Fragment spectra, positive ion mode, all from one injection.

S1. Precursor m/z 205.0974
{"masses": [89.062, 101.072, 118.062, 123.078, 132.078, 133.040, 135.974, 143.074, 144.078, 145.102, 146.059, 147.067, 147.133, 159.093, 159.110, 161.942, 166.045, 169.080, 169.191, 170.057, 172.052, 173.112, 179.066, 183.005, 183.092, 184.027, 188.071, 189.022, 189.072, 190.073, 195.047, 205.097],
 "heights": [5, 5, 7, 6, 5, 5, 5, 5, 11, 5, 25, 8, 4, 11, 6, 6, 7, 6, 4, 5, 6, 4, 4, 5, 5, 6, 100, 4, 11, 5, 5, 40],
 "label": ["", "C4H9N2O+", "", "", "", "C7H5N2O+ (loss of C4H8O)", "", "", "", "", "C9H8NO+ (loss of C2H5NO)", "", "", "C10H11N2+ tryptophan immonium", "", "", "", "", "", "", "", "", "", "", "", "", "C11H10NO2+ (loss of NH3)", "", "", "", "", "C11H13N2O2+ precursor"]}
Annotation?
[M+H]+ of C11H12N2O2, probably Tryptophan, NC(Cc1c[nH]c2ccccc12)C(=O)O. It comes off at 0.8 min.
Candidates for C11H12N2O2 [M+H]+, with the chance of each: Tryptophan, NC(Cc1c[nH]c2ccccc12)C(=O)O (85%); something else (15%)

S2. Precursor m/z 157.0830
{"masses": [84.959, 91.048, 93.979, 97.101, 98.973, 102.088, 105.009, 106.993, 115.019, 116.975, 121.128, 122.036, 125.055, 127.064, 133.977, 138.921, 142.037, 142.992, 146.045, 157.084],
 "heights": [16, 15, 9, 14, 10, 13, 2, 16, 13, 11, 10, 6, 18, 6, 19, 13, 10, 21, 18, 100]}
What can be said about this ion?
Losses from the precursor: CH4O to 125.055. No confident formula. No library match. It comes off at 0.8 min.

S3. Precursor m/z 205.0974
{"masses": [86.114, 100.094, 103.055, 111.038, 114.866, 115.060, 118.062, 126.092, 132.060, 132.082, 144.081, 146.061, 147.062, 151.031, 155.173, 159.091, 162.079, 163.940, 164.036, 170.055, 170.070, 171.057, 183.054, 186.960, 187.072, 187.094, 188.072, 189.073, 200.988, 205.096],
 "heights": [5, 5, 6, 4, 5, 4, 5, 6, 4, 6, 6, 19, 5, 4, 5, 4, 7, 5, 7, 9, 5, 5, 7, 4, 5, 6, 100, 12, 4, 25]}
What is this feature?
Composition C11H13N2O2+; not identified further. This scan alone may not settle the call. It comes off at 0.8 min.

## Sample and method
Sample origin: Homo sapiens
Instrument: maXis
Material: hand skin swab
Method: C18 reverse phase, ESI positive, maXis
Extract: ethanol-water (1:1)
Clinical group: healthy
Project: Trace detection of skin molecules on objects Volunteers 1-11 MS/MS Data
